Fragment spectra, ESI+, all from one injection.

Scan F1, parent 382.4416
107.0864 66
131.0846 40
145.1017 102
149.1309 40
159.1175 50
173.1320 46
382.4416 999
Best ion formula, uncertain: C26H56N+. This scan alone may not settle the call. Eluted at 570 s.

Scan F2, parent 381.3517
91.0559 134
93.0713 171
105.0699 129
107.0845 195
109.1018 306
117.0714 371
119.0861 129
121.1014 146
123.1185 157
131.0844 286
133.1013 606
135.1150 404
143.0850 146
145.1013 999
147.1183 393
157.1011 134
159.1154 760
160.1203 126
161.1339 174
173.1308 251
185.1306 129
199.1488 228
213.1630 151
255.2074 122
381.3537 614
Best ion formula, uncertain: C28H45+. This spectrum alone may not be enough to confirm it. Eluted at 572 s.

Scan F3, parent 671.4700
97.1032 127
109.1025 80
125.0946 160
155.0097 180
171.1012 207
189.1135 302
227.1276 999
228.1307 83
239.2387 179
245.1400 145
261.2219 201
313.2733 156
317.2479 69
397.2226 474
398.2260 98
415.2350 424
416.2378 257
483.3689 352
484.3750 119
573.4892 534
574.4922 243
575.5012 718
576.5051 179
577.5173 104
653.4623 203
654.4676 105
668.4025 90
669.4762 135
Best ion formula, uncertain: C37H67O10+. Eluted at 574 s.
Assigned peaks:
  109.1025: C8H13+
  171.1012: C9H15O3+
  189.1135: C9H17O4+
  227.1276: C12H19O4+
  239.2387: C16H31O+
  245.1400: C12H21O5+
  261.2219: C18H29O+
  317.2479: C21H33O2+
  397.2226: C21H33O7+
  415.2350: C21H35O8+
  483.3689: C28H51O6+
  653.4623: C37H65O9+ loss of H2O

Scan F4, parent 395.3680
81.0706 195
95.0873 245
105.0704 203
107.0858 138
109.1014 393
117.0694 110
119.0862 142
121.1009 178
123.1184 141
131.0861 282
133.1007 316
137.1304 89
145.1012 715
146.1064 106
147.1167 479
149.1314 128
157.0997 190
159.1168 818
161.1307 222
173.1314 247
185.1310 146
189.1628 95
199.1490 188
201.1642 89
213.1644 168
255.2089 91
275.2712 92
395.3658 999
Low-mass fragments fit 159.1168 C12H15+, 147.1167 C11H15+, 145.1012 C11H13+, 131.0861 C10H11+, 119.0862 C9H11+, 109.1014 C8H13+, 107.0858 C8H11+, 105.0704 C8H9+, 81.0706 C6H9+. Ranked ion formulas (unconfirmed): C29H47+ (60% of fragment height). Eluted at 587 s.

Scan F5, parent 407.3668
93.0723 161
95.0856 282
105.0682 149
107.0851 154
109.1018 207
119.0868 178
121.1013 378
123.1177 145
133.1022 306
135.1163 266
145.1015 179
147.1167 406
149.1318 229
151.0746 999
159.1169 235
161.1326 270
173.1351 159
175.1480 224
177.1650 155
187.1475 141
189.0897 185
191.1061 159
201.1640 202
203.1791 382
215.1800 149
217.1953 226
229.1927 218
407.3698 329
Low-mass fragments fit 161.1326 C12H17+, 159.1169 C12H15+, 147.1167 C11H15+, 145.1015 C11H13+, 133.1022 C10H13+, 123.1177 C9H15+, 121.1013 C9H13+, 109.1018 C8H13+, 95.0856 C7H11+. Eluted at 595 s.

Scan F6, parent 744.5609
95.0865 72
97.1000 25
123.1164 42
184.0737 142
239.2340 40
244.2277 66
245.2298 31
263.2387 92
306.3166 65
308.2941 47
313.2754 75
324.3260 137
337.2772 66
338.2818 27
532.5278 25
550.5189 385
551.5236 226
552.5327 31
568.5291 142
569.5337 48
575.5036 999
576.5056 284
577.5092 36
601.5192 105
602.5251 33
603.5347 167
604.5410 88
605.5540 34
Best ion formula, uncertain: C41H78NO10+. Eluted at 602 s.
Assigned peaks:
  95.0865: C7H11+
  123.1164: C9H15+
  184.0737: C9H12O4+•
  244.2277: C14H30NO2+
  263.2387: C18H31O+
  306.3166: C21H40N+
  313.2754: C19H37O3+
  324.3260: C21H42NO+
  550.5189: C35H68NO3+
  575.5036: C37H67O4+
  601.5192: C39H69O4+
  603.5347: C39H71O4+

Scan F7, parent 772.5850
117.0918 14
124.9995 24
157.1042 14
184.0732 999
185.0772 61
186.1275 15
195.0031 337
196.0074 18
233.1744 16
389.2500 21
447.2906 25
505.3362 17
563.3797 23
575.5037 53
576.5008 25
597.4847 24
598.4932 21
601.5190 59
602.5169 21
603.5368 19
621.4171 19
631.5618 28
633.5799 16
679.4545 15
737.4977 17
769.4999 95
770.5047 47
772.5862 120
Best ion formula, uncertain: C43H83NO8P+. Eluted at 609 s.
Assigned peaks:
  184.0732: C5H15NO4P+
  575.5037: C37H67O4+
  601.5190: C39H69O4+
  772.5862: precursor

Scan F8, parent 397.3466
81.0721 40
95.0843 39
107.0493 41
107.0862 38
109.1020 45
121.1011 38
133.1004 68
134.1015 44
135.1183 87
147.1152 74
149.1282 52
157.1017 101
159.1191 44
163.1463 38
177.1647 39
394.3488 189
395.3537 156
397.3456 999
Best ion formula, uncertain: C28H45O+. Eluted at 628 s.

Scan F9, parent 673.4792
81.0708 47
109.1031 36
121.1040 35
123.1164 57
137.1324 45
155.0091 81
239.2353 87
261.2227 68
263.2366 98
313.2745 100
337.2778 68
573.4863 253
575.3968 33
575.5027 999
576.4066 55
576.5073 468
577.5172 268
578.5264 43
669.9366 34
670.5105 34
Ion formula C37H70O8P+; adduct and structure open. This scan alone may not settle the call. Eluted at 655 s.

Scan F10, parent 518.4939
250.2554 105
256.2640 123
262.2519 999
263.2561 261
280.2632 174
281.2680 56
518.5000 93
Best ion formula, uncertain: C34H64NO2+. Another ion of the same compound would help confirm this. Eluted at 660 s.

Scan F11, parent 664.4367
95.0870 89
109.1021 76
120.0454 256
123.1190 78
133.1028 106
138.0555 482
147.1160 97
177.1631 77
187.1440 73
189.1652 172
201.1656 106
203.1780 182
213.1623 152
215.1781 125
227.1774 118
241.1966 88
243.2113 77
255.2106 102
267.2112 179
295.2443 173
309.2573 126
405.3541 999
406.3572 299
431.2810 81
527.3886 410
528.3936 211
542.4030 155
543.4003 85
Ion C44H58NO4+, likely [M+H]+ of C44H57NO4; structure open. Eluted at 669 s.
Possible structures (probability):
  Zucchini factor B, CC1(COC(=O)c2ccccc2)CCC2(C)CCC3(C)C4=CCC5C(C)(CCC(OC(=O)c6ccc(N)cc6)C5(C)C)C4=CCC3(C)C2C1 as [M+H]+, p=50%
  7-Epizucchini factor A, CC1(COC(=O)c2ccccc2)CCC2(C)CCC3(C)C4=C(CCC3(C)C2C1)C1(C)CCC(OC(=O)c2ccc(N)cc2)C(C)(C)C1CC4O as [M+H-H2O]+, p=5%
  other, p=45%
Assigned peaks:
  109.1021: C8H13+
  120.0454: C7H6NO+
  138.0555: C7H8NO2+
  189.1652: C14H21+
  241.1966: C18H25+
  243.2113: C18H27+
  255.2106: C19H27+
  267.2112: C20H27+
  405.3541: C30H45+
  527.3886: C37H51O2+
  542.4030: C37H52NO2+
  543.4003: C41H51+

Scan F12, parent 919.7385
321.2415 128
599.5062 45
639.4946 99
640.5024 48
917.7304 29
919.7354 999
Best ion formula, uncertain: C57H100NaO7+. This scan alone may not settle the call. Eluted at 769 s.

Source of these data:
Source given for the study: food metagenome
MS platform: maXis
Study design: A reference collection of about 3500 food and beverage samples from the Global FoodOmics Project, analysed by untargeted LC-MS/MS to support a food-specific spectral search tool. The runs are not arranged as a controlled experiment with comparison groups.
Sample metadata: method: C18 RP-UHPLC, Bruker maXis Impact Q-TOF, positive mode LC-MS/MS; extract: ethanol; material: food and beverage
Project: Global Foodomics dataset 3500
